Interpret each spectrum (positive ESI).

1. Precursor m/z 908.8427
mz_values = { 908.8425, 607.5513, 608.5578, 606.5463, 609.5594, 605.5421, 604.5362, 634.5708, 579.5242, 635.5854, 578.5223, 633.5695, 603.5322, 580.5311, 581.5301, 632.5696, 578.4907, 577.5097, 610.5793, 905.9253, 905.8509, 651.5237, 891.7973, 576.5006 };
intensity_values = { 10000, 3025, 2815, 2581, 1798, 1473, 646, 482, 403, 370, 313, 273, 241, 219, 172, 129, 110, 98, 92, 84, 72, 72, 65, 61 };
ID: Tentative composition C57H112NO6+. The selected precursor is its M+2 isotope peak. RT = 10.8 min

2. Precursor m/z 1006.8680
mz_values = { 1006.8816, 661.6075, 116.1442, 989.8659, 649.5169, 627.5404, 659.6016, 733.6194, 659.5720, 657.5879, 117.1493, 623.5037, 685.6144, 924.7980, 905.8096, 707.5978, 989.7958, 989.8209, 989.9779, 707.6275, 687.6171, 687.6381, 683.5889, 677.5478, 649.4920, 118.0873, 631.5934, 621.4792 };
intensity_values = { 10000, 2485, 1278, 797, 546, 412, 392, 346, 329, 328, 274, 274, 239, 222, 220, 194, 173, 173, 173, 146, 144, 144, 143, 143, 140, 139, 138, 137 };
label = ["C63H117NNaO6+ precursor", "C41H82NaO4+", "C7H18N+", "", "C41H70NaO4+", "", "C43H79O4+", "", "C44H76NaO2+", "", "", "C39H68NaO4+", "", "", "", "C45H80NaO4+", "", "", "", "C46H84NaO3+", "", "", "", "C43H74NaO4+", "", "C5H12NO2+", "", ""]
ID: Tentative composition C63H117NNaO6+. Another ion of the same compound would help confirm this. RT = 10.9 min

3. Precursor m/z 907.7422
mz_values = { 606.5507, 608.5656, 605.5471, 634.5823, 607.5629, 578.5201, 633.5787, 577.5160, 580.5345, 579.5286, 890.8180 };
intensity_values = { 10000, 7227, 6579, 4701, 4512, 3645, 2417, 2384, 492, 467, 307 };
label = ["C41H75K+•", "", "", "C43H79K+•", "C39H75O4+", "C39H71K+•", "", "C37H69O4+", "", "C39H72K+", ""]
ID: Tentative composition C57H104KO5+. RT = 11.0 min

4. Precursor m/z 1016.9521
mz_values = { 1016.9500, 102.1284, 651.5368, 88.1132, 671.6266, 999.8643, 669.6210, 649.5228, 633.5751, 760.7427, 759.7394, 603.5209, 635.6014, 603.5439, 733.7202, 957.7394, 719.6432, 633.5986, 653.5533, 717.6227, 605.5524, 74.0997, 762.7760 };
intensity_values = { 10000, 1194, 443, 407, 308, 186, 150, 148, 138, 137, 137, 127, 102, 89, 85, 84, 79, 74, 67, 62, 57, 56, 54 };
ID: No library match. Formula: undetermined. Fragments with one fitting formula: 102.1284 C6H16N+, 88.1132 C5H14N+. RT = 11.1 min

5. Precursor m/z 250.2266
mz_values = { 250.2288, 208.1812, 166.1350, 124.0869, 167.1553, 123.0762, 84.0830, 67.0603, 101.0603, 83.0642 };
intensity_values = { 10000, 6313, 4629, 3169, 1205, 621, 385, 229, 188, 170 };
label = ["C15H28N3+ precursor", "C12H22N3+ (loss of C3H6)", "C9H16N3+ (loss of C6H12)", "C6H10N3+", "C10H19N2+ (loss of C5H9N)", "", "", "", "", ""]
ID: Likely formula C15H27N3 ([M+H]+, ion C15H28N3+). RT = 11.2 min

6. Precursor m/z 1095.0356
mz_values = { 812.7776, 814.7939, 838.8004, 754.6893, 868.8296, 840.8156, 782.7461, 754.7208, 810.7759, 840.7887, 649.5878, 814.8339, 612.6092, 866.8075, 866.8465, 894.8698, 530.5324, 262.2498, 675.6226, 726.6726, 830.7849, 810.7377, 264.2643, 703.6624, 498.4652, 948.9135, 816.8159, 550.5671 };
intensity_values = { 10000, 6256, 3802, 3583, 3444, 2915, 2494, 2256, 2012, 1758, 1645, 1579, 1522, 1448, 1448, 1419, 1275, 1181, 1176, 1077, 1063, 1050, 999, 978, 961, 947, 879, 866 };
label = ["", "", "C56H104NO3+", "C50H90O4+•", "C58H108O4+•", "C56H106NO3+", "C53H98O3+•", "C51H94O3+•", "C54H100NO3+", "C56H104O4+•", "", "C55H108NO2+", "C42H78NO+", "C58H106O4+•", "C59H110O3+•", "C60H112NO3+", "", "", "", "C48H88NO3+", "", "C53H96NO4+", "", "C46H87O4+", "C34H60NO+", "C64H118NO3+", "C54H106NO3+", ""]
ID: Tentative composition C72H136NO5+. RT = 11.4 min.
Chance of each structure for C72H135NO5 [M+H]+: CCCCCCCCC=CCCCCCCCC(=O)OCCCCCCCCCCCCCC=CCC=CCCCCCCCCCCCCCCCCCCCC(=O)NC(CO)C(O)C=CCCCCCCCCCCC (5%); CCCCCCCCC=CCCCCCCCC(=O)OCCCCCCCCCCCC=CCC=CCCCCCCCCCCCCCCCCCC(=O)NC(CO)C(O)C=CCCCCCCCCCCCCCCC (4%); CCCCCCCCC=CCCCCCCCC(=O)OCCCCCCCCCCCC=CCC=CCCCCCCCCCCCC(=O)NC(CO)C(O)C=CCCCCCCCCCCCCCCCCCCCCC (4%); CCCCCCCCC=CCCCCCCCC(=O)OCCCCCCCCCCCC=CCC=CCCCCCCCCCCCCCC(=O)NC(CO)C(O)C=CCCCCCCCCCCCCCCCCCCC (3%); other (84%)

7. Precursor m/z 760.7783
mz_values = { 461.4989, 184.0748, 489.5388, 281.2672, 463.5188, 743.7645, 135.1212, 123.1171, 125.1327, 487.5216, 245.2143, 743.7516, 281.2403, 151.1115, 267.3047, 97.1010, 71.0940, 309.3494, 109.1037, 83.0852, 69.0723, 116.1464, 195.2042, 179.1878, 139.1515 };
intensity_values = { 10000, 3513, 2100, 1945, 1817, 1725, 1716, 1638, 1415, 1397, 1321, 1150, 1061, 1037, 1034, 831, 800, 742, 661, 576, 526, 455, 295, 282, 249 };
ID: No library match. Formula: undetermined. Precursor loses NH3 to 743.7516. Fragments with one fitting formula: 125.1327 C9H17+, 123.1171 C9H15+, 97.1010 C7H13+, 83.0852 C6H11+. RT = 11.7 min

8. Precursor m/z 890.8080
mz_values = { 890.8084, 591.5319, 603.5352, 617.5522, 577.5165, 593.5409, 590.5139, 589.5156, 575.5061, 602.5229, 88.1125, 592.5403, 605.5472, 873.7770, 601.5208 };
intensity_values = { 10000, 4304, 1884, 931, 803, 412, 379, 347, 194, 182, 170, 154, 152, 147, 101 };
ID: Tentative composition C56H106NO6+. RT = 11.8 min

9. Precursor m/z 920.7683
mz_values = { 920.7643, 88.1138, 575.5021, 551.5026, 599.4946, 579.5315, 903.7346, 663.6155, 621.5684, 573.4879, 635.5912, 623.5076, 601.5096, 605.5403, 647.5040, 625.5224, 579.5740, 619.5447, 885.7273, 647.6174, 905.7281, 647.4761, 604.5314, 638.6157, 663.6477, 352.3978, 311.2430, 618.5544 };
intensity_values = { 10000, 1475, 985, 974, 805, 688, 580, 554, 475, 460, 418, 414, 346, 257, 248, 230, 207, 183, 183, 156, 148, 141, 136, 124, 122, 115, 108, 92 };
label = ["C59H102NO6+ precursor", "", "C37H67O4+", "C35H67O4+", "C38H65NO4+•", "C37H71O4+", "", "", "", "C37H65O4+", "", "C41H67O4+", "C38H67NO4+•", "C38H71NO4+•", "C43H67O4+", "C41H69O4+", "", "C43H71O2+", "C59H97O5+ (loss of H2O + NH3)", "C46H79O+", "", "", "C38H70NO4+", "", "C47H83O+", "", "", ""]
ID: Tentative composition C59H102NO6+. Likely class: Glycerolipids. RT = 11.9 min

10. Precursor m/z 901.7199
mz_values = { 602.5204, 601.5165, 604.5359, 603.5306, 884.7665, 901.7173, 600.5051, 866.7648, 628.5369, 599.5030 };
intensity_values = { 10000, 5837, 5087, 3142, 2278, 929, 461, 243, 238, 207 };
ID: Tentative composition C57H98NaO6+. RT = 12.1 min

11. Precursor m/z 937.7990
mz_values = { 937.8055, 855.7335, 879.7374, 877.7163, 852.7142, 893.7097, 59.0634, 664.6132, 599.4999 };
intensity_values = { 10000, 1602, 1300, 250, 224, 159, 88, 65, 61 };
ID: Tentative composition C60H106NO6+. The selected precursor is its M+1 isotope peak. RT = 12.6 min

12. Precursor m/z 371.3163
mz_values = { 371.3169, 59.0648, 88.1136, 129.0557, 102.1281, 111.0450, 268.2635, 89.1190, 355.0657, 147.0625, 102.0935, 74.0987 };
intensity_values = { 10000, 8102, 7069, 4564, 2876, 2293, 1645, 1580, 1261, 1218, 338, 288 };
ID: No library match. Formula: undetermined. Fragments with one fitting formula: 111.0450 C6H7O2+, 102.1281 C6H16N+. RT = 13.0 min

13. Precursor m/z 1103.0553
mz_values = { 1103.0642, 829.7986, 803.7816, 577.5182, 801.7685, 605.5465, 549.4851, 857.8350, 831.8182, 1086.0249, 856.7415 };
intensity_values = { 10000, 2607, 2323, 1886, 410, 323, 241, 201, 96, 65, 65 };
label = ["C71H140NO6+ precursor", "C55H105O4+", "C53H103O4+", "", "C53H101O4+", "", "", "C57H109O4+", "", "", ""]
ID: Tentative composition C71H140NO6+. RT = 13.5 min

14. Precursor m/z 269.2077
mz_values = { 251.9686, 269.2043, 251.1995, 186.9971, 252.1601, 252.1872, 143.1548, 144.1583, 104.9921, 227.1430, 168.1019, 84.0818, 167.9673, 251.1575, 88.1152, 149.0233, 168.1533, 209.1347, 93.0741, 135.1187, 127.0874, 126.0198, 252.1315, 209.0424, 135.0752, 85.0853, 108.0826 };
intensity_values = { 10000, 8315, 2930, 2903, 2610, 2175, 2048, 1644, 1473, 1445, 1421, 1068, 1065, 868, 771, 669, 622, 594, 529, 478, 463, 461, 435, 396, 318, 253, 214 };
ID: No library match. Formula: undetermined. Precursor loses H2O to 251.1995. Fragments with one fitting formula: 84.0818 C5H10N+. RT = 13.6 min

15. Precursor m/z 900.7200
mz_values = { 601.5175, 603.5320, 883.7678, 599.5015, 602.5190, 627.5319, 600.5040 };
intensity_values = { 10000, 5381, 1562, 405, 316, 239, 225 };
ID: Tentative composition C53H99NNaO8+. Another ion of the same compound would help confirm this. RT = 13.7 min

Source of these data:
Organism or sample type: Homo sapiens
Treatment: vehicle control (untreated)
Method: positive ion mode
Material: white adipose tissue
Study: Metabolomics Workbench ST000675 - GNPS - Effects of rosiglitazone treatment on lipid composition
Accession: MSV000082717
